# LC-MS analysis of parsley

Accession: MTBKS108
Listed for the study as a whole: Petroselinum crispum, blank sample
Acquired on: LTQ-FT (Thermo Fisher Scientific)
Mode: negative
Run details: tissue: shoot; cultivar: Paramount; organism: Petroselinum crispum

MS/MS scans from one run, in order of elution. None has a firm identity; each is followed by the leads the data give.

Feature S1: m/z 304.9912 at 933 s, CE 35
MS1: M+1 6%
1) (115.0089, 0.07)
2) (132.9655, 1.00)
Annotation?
Reads as inorganic or metal-containing ion. Confidence 0.65.

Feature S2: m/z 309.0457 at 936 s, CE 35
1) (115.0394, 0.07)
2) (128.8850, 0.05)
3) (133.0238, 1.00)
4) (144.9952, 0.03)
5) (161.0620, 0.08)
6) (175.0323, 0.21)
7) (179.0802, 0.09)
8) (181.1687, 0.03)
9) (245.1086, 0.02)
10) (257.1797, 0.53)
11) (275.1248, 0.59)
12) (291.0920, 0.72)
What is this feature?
Reads as inorganic or metal-containing ion. A better scan would help confirm this. Confidence 0.78.

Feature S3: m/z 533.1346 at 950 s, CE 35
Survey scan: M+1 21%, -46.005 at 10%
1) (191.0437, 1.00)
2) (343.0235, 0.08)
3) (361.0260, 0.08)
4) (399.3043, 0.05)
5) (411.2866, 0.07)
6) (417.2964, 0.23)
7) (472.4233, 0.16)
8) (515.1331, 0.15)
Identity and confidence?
Formula candidates: C31H21N2O7- 0.28.
